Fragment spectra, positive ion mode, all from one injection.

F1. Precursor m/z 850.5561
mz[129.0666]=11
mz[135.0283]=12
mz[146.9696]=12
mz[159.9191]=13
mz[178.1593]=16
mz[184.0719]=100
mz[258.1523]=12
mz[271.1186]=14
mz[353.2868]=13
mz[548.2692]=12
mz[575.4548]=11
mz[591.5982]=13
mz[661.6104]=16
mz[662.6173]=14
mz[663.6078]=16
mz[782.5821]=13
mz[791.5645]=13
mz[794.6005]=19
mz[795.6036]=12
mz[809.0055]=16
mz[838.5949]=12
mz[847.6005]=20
Tentative composition C45H82NNaO10P+. This ion alone may not settle the call. Retention 9.4 min.
Annotated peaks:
- m/z 135.0283 C4H7O5+
- m/z 178.1593 C12H20N+
- m/z 271.1186 C13H19O6+
- m/z 663.6078 C44H80NaO2+

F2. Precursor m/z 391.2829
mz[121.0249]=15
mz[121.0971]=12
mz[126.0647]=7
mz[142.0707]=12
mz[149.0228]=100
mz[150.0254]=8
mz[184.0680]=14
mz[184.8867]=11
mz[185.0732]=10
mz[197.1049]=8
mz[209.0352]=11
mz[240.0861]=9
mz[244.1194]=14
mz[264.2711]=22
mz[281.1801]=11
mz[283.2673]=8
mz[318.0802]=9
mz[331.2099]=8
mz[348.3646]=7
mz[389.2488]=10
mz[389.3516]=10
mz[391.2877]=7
C24H39O4+; most likely C24H38O4 as [M+H]+. No structure assigned. Some main peaks are unassigned, so the spectrum may be mixed. Retention 9.8 min.

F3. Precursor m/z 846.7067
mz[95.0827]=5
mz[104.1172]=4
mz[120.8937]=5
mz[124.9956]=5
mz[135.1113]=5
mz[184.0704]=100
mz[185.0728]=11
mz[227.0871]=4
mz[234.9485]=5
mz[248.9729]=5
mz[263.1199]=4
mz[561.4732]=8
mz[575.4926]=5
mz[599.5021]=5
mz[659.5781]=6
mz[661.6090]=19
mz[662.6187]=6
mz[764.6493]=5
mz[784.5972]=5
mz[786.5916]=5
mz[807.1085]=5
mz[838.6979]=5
Tentative composition C48H98N2O7P+. The selected precursor is its M+1 isotope peak. Retention 8.6 min.

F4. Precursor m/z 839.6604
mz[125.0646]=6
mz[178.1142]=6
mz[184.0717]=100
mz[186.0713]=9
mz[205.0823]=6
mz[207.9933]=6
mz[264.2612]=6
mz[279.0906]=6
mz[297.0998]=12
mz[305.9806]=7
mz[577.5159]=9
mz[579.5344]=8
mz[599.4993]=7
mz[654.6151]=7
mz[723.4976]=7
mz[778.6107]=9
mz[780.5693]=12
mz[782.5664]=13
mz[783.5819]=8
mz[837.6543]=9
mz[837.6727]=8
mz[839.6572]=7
Tentatively the lipid PC O-40:5 (C48H88NO7P, [M+NH4]+). Retention 9.3 min.
Annotated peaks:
- m/z 654.6151 C44H80NO2+
- m/z 778.6107 C46H85NO6P+ (C2H7NO lost)
- m/z 839.6572 precursor

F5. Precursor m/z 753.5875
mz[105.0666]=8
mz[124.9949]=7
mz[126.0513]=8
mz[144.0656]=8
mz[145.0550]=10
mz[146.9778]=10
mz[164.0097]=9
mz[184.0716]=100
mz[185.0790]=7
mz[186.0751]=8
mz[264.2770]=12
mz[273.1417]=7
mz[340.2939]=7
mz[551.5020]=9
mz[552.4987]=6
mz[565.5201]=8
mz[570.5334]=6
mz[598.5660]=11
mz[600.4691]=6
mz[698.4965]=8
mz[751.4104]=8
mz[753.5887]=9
C43H82N2O6P+; most likely C43H81N2O6P as [M+H]+. No structure assigned. Retention 9.1 min.
Annotated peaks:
- m/z 105.0666 C3H9N2O2+
- m/z 144.0656 C6H10NO3+
- m/z 164.0097 C4H7NO4P+
- m/z 600.4691 C34H67NO5P+
- m/z 753.5887 precursor

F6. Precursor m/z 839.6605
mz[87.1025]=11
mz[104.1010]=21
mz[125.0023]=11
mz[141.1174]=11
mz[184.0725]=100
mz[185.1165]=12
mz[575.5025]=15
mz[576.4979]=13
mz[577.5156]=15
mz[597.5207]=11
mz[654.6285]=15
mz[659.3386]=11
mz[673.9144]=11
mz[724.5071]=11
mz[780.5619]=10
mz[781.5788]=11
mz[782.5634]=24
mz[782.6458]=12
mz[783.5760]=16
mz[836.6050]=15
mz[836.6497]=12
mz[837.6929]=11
Tentative composition C48H92N2O7P+. This scan alone may not settle the call. Retention 8.7 min.
Annotated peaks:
- m/z 185.1165 C10H17O3+
- m/z 576.4979 C36H66NO4+
- m/z 781.5788 C44H82N2O7P+ (C4H10 lost)
- m/z 782.6458 C46H89NO6P+ (C2H3NO lost)

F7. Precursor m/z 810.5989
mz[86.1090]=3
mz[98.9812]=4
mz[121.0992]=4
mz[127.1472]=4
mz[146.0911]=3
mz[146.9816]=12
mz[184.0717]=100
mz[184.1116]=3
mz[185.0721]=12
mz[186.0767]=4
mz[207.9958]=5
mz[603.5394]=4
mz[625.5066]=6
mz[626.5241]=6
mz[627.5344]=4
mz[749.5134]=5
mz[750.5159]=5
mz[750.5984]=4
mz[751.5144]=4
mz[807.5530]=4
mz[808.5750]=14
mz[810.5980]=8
C46H85NO8P+; most likely C46H84NO8P as [M+H]+. No structure assigned. Class: Glycerophospholipids. Retention 8.2 min.

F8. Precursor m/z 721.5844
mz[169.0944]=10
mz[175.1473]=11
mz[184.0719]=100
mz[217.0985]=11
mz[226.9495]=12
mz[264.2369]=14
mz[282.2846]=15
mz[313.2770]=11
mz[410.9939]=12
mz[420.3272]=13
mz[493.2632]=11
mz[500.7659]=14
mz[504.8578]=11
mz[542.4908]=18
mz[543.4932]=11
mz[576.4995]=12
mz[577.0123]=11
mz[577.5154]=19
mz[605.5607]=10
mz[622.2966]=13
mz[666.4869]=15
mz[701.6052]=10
Tentatively the lipid PC O-31:1 (C39H78NO7P, [M+NH4]+). Retention 7.7 min.
Annotated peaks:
- m/z 175.1473 C13H19+
- m/z 217.0985 C10H18O3P+
- m/z 542.4908 C36H64NO2+
- m/z 576.4995 C36H66NO4+

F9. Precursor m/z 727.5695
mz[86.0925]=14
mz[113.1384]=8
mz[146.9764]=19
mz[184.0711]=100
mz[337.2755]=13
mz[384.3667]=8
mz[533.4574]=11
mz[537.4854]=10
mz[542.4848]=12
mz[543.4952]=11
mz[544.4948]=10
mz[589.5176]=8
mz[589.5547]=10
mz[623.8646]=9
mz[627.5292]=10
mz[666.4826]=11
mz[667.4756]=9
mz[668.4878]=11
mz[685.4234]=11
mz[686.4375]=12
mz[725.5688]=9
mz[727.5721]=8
Tentative composition C41H80N2O6P+. This scan alone may not settle the call. Retention 9.0 min.

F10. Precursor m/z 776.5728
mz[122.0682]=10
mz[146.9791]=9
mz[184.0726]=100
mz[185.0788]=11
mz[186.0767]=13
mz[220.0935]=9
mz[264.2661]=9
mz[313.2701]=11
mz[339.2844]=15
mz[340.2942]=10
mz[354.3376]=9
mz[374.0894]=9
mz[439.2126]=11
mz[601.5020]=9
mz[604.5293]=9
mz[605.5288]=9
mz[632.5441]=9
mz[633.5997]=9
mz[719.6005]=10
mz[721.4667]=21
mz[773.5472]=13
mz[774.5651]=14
Tentative composition C42H83NO9P+. This scan alone may not settle the call. Retention 7.8 min.
Annotated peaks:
- m/z 264.2661 C18H34N+
- m/z 313.2701 C19H37O3+
- m/z 354.3376 C22H44NO2+
- m/z 604.5293 C38H70NO4+

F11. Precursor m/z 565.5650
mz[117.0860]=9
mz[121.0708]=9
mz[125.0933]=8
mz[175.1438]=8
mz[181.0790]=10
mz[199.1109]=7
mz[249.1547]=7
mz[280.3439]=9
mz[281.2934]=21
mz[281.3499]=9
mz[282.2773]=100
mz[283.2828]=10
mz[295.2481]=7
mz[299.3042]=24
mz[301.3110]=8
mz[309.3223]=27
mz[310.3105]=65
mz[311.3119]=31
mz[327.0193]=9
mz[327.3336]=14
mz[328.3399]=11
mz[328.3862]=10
[M+H]+ of C36H72N2O2; a weak lead is N-[2-(hexadecanoylamino)ethyl]octadecanamide, CCCCCCCCCCCCCCCCCC(=O)NCCNC(=O)CCCCCCCCCCCCCCC or something close to it. This scan alone may not settle the call. Retention 10.5 min.
Annotated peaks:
- m/z 175.1438 C8H19N2O2+
- m/z 281.2934 C18H37N2+
- m/z 282.2773 C18H36NO+
- m/z 299.3042 C18H39N2O+
- m/z 310.3105 C20H40NO+
- m/z 327.3336 C20H43N2O+
Ranked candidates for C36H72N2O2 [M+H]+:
- N-[2-(hexadecanoylamino)ethyl]octadecanamide, CCCCCCCCCCCCCCCCCC(=O)NCCNC(=O)CCCCCCCCCCCCCCC: 0.69
- other: 0.31

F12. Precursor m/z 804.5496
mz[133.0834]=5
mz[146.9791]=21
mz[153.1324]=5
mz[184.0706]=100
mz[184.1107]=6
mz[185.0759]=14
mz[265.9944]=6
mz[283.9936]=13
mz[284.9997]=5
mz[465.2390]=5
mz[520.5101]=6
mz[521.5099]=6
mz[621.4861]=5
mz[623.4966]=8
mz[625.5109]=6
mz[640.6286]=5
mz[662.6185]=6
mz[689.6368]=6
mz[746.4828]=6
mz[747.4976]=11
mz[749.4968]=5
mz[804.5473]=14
Tentative composition C46H79NO8P+. Retention 10.2 min.

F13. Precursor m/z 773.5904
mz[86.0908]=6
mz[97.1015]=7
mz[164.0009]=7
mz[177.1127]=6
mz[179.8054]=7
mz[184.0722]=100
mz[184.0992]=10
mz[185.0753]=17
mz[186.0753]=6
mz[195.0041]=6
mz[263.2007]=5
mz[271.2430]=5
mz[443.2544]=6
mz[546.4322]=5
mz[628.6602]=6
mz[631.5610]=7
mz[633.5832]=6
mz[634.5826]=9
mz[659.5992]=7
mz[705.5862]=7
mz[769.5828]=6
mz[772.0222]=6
Tentative composition C43H83NO8P+. The selected precursor is its M+1 isotope peak. Retention 10.2 min.

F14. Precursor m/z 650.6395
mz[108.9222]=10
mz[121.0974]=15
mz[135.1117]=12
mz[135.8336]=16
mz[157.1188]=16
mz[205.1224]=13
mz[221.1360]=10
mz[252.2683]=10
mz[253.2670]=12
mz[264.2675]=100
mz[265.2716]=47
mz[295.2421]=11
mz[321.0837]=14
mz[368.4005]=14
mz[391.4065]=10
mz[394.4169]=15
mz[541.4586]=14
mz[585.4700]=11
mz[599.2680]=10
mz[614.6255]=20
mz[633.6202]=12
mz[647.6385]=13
Tentatively the lipid Cer 42:1;O2 (C42H83NO3, [M+H]+). Retention 10.0 min.

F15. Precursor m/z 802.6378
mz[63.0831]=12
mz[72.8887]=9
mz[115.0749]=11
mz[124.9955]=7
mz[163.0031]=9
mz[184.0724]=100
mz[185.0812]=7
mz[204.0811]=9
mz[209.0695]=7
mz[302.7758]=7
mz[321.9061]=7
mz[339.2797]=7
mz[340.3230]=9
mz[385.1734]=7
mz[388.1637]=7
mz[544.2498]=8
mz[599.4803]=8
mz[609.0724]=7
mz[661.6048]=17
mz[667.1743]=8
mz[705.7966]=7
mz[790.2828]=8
Tentative composition C45H89NO8P+. This scan alone may not settle the call. Retention 7.4 min.
Annotated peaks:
- m/z 115.0749 C6H11O2+
- m/z 185.0812 C9H13O4+
- m/z 204.0811 C15H10N+
- m/z 599.4803 C35H68O5P+

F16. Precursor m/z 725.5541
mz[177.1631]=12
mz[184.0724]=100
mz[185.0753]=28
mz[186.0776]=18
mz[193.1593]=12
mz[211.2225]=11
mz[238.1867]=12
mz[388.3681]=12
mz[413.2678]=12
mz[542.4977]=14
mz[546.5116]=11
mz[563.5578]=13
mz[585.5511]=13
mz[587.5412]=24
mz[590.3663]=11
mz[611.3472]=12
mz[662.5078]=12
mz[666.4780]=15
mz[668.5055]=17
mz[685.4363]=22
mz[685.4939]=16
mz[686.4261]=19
Tentatively the lipid SM 36:3;O3 (C41H79N2O7P, [M+H-H2O]+). This scan alone may not settle the call. Retention 9.2 min.
Annotated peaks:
- m/z 177.1631 C13H21+
- m/z 193.1593 C13H21O+
- m/z 666.4780 C38H69NO6P+ (C3H9N lost)

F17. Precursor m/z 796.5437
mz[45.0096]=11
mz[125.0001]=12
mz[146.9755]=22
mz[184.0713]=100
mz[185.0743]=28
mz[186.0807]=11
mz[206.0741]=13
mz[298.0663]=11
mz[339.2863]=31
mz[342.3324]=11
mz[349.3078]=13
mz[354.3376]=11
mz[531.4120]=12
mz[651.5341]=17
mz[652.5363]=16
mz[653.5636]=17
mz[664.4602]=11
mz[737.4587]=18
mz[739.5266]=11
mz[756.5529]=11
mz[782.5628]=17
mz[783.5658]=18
Tentatively the lipid PC 36:5;O (C44H78NO9P, [M+H]+). This scan alone may not settle the call. Retention 8.9 min.
Annotated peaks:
- m/z 125.0001 C2H6O4P+
- m/z 339.2863 C21H39O3+
- m/z 349.3078 C23H41O2+
- m/z 354.3376 C22H44NO2+
- m/z 739.5266 C42H76O8P+ (C2H3NO lost)

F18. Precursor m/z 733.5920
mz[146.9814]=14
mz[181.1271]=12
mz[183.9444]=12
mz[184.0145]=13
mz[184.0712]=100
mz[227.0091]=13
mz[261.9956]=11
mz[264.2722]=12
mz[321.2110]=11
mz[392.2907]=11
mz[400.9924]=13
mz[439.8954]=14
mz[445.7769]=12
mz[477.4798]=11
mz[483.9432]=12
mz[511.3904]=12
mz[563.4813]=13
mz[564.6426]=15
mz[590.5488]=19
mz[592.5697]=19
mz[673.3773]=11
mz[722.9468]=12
Tentative composition C40H82N2O7P+. This scan alone may not settle the call. Retention 7.4 min.
Annotated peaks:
- m/z 184.0145 C7H7NO3P+
- m/z 477.4798 C31H61N2O+
- m/z 564.6426 C39H82N+
- m/z 590.5488 C38H72NO3+

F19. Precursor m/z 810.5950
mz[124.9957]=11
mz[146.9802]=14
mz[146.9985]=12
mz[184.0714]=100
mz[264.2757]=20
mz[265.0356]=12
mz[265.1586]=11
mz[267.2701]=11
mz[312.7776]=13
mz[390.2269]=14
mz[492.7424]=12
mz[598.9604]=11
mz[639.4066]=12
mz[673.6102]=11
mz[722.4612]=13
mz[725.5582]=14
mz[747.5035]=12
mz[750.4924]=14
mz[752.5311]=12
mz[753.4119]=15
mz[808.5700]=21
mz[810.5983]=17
Tentatively the lipid PC 38:4 (C46H84NO8P, [M+H]+). Retention 7.1 min.

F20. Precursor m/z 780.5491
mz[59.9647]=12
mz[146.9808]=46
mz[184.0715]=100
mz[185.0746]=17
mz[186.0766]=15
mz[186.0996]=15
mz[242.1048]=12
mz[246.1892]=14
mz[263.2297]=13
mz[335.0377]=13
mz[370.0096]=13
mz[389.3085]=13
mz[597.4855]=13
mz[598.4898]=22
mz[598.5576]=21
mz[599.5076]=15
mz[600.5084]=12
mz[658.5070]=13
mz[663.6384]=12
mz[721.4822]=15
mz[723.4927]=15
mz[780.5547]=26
Tentatively the lipid PC 36:5 (C44H78NO8P, [M+H]+). Retention 8.0 min.
Annotated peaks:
- m/z 598.4898 C35H69NO4P+
- m/z 721.4822 C41H70O8P+ (C3H9N lost)
- m/z 723.4927 C41H72O8P+ (C3H7N lost)
- m/z 780.5547 precursor

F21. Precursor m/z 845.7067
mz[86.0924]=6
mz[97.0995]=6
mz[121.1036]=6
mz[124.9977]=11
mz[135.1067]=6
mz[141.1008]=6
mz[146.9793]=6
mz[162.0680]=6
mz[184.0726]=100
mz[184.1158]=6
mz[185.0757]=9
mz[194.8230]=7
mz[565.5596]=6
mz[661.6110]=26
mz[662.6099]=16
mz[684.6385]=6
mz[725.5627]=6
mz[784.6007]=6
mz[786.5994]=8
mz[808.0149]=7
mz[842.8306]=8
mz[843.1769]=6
C48H98N2O7P+; most likely C48H94NO7P as [M+NH4]+. No structure assigned. Retention 8.1 min.
Annotated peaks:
- m/z 97.0995 C7H13+
- m/z 124.9977 C4HN2O3+
- m/z 141.1008 C7H13N2O+
- m/z 684.6385 C42H87NO3P+

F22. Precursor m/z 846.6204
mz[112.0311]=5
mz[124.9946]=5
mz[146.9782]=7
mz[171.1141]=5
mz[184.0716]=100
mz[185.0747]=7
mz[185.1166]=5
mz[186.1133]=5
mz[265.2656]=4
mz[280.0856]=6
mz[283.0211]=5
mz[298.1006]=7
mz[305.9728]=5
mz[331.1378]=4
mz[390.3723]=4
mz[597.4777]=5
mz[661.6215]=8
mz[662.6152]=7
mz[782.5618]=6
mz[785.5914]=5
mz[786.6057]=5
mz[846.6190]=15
C46H89NO10P+; most likely C46H88NO10P as [M+H]+. No structure assigned. Class: Glycerophospholipids. Retention 9.5 min.
Annotated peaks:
- m/z 185.1166 C10H17O3+
- m/z 186.1133 C9H16NO3+
- m/z 390.3723 C26H48NO+
- m/z 661.6215 C40H86O4P+
- m/z 662.6152 C39H85NO4P+
- m/z 782.5618 C44H81NO8P+ (C2H8O2 lost)
- m/z 846.6190 precursor

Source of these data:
Acquired on: maXis
Run type: blank
Study: 3D WinCF Tubes
Repository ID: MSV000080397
